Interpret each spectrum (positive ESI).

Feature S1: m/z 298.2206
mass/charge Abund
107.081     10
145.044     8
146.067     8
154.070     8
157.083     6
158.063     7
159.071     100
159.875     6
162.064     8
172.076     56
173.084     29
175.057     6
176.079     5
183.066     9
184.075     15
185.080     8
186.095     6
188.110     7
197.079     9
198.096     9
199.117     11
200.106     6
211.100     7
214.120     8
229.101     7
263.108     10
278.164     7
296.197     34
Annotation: Tentative composition C20H28NO+. A better scan would help confirm this. Eluted at 4.4 min.

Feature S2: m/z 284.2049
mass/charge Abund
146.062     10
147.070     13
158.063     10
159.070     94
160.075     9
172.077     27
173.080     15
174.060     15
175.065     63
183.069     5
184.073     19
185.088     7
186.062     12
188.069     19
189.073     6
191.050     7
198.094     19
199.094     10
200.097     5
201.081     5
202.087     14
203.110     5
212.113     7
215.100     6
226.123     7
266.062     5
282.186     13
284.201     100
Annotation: Tentative composition C19H26NO+. A better scan would help confirm this. Some main peaks are unassigned, so the spectrum may be mixed. Eluted at 4.5 min.

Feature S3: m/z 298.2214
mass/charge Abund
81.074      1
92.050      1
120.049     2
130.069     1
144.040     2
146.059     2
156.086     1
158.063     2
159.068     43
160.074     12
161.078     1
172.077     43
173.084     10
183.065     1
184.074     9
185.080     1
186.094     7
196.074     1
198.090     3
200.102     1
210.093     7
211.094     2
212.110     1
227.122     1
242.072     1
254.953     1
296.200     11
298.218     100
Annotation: Fragment formulas: 198.090 C13H12NO+, 184.074 C12H10NO+, 172.077 C11H10NO+. Tentatively CCCCCCCCC=CCc1cc(=O)c2ccccc2[nH]1 or a related isomer (C20H27NO, [M+H]+). Class: Quinolines and derivatives. (p = 0.51). Eluted at 4.6 min.
Ranked candidates for C20H27NO [M+H]+: CCCCCCCCC=CCc1cc(=O)c2ccccc2[nH]1, p=0.51; 2-[(E)-dec-1-enyl]-1-methylquinolin-4-one, CCCCCCCCC=Cc1cc(=O)c2ccccc2n1C, p=0.06; 2-octyl-1-prop-1-enylquinolin-4-one, CC=Cn1c(CCCCCCCC)cc(=O)c2ccccc21, p=0.04; none of these, p=0.39

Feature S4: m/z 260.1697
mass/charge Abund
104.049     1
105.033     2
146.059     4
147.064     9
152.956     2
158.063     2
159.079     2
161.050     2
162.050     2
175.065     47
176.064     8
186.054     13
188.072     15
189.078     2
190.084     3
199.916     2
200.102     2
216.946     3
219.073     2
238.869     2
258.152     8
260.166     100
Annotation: Likely calcium adduct ion: CaC15H26N+. A better scan would help confirm this. (p = 0.71). Eluted at 4.6 min.

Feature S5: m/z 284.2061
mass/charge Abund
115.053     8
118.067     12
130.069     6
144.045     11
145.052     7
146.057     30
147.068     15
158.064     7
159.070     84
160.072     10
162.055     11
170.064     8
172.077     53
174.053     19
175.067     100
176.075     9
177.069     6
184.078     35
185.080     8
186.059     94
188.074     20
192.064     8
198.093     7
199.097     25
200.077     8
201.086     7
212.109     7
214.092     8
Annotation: Main product ions: 184.078 C12H10NO+, 172.077 C11H10NO+, 144.045 C9H6NO+, 118.067 C8H8N+. Likely formula C19H25NO ([M+H]+, ion C19H26NO+). Some main peaks are unassigned, so the spectrum may be mixed. Eluted at 4.6 min.

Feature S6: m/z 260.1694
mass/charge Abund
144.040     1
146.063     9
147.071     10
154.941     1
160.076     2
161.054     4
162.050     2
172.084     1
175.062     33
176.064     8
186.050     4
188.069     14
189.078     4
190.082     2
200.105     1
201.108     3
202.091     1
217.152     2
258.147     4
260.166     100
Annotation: Likely calcium adduct ion: CaC15H26N+. A better scan would help confirm this. (p = 0.69). Eluted at 4.6 min.

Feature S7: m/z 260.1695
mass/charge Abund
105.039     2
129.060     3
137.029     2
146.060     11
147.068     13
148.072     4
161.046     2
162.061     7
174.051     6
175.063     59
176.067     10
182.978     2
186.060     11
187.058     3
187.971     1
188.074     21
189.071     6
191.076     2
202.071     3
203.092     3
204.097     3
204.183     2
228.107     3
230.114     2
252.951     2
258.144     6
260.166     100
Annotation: Likely calcium adduct ion: CaC15H26N+. A better scan would help confirm this. (p = 0.68). Eluted at 4.6 min.

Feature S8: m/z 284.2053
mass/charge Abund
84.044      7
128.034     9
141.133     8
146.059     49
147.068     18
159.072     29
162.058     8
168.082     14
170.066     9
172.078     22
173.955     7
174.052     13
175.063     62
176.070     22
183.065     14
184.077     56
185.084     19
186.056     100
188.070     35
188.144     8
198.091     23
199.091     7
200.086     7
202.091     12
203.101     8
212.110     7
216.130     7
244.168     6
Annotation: Likely calcium adduct ion: CaC15H32O2+. A better scan would help confirm this. (p = 0.74). Eluted at 4.6 min.

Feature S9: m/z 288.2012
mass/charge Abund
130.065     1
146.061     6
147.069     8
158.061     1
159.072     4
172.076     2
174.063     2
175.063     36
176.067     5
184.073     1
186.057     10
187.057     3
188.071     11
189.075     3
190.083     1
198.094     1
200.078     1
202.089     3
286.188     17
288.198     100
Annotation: Likely magnesium adduct ion: MgC14H29N2ONa+. (p = 0.58). Eluted at 4.7 min.

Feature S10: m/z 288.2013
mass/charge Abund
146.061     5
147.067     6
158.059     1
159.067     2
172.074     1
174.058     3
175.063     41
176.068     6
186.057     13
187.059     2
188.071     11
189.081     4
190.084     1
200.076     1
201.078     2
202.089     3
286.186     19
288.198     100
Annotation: Likely magnesium adduct ion: MgC14H29N2ONa+. (p = 0.58). Eluted at 4.7 min.

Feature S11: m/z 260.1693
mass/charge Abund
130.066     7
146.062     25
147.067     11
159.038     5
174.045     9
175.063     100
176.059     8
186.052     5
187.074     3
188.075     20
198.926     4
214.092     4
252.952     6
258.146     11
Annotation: Main product ions: 146.062 C9H8NO+, 130.066 C9H8N+. Likely formula C16H21NO2 ([M+H]+, ion C16H22NO2+). (p = 0.75). Eluted at 4.7 min.
Ranked candidates for C16H21NO2 [M+H]+: 2-heptyl-3-hydroxy-4(1H)-Quinolone, CCCCCCCc1nc2ccccc2c(O)c1O, p=0.24; none of these, p=0.76

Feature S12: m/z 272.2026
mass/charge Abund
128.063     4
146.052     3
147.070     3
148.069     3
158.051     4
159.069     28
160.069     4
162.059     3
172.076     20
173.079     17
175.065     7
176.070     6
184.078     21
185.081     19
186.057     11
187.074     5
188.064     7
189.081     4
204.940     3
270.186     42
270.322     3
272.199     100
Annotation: Tentative composition C18H26NO+. A better scan would help confirm this. Eluted at 4.7 min.

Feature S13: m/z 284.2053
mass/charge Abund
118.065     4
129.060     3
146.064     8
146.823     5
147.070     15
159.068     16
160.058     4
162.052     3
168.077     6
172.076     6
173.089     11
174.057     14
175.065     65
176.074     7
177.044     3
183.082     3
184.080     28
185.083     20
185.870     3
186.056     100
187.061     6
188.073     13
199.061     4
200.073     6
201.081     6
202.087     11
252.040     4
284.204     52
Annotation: Likely calcium adduct ion: CaC15H32O2+. A better scan would help confirm this. (p = 0.68). Eluted at 4.7 min.

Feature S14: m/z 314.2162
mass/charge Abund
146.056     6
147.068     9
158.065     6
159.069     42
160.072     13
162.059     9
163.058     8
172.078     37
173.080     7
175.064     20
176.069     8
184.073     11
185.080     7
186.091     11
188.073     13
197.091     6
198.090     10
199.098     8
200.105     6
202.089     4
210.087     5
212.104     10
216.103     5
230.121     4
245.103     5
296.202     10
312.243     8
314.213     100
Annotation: Likely formula C20H27NO2 ([M+H]+, ion C20H28NO2+). Class: Quinolines and derivatives. (p = 0.88). Eluted at 4.8 min.
Ranked candidates for C20H27NO2 [M+H]+: 2-((Z)-undec-4'-enyl)-4-hydroxyquinoline N-oxide, CCCCCCC=CCCCc1cc(O)c2ccccc2[n+]1[O-], p=0.30; none of these, p=0.70

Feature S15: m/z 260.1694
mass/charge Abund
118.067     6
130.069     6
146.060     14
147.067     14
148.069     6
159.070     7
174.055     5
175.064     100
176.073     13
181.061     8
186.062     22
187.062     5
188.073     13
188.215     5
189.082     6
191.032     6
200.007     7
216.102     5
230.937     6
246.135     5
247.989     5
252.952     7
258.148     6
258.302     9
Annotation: Likely calcium adduct ion: CaC15H26N+. A better scan would help confirm this. (p = 0.61). Eluted at 4.8 min.

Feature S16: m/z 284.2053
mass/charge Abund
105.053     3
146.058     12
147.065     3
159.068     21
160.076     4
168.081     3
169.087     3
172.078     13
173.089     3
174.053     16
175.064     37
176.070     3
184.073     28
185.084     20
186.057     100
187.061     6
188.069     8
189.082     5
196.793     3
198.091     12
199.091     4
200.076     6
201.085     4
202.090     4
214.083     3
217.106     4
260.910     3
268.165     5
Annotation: Likely calcium adduct ion: CaC13H30N3O+. (p = 0.91). Eluted at 4.8 min.

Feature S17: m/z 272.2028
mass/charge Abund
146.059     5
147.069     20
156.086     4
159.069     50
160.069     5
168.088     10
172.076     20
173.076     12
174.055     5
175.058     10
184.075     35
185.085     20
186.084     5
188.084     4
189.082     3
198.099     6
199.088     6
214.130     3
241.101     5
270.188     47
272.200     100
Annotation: Likely calcium adduct ion: CaC14H32O2+. (p = 0.51). Eluted at 4.8 min.

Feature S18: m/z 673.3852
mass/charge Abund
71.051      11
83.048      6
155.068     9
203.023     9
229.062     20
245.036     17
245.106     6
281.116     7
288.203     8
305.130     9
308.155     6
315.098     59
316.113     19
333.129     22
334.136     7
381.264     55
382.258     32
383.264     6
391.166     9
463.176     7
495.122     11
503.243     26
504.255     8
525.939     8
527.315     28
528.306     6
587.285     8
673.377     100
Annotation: Tentative composition C32H58NaO13+. A better scan would help confirm this. (p = 0.72). Eluted at 4.8 min.
Ranked candidates for C32H58O13 [M+Na]+: Rha-Rha-C10-C10, CCCCCCCC(CC(=O)O)OC(=O)CC(CCCCCCC)OC1OC(C)C(O)C(O)C1OC1OC(C)C(O)C(O)C1O, p=0.24; CCCCCCCC(CC(=O)O)OC(=O)CC(CCCCCCC)OC1OC(C)C(O)C(OC2OC(C)C(O)C(O)C2O)C1O, p=0.05; CCCCCC(C)C(CC(=O)O)OC(=O)CC(OC1OC(C)C(O)C(O)C1OC1OC(C)C(O)C(O)C1O)C(C)CCCCC, p=0.05; none of these, p=0.66

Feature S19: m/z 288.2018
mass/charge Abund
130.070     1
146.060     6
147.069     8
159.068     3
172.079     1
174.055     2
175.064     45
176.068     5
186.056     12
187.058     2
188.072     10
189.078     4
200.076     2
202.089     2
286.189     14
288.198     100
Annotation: Likely magnesium adduct ion: MgC14H29N2ONa+. (p = 0.58). Eluted at 4.8 min.

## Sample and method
Species: Pseudomonas aeruginosa
Acquired on: microTOF LC
Genotype: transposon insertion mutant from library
Extract: ethyl acetate/methanol
Strain: PA14
Dataset: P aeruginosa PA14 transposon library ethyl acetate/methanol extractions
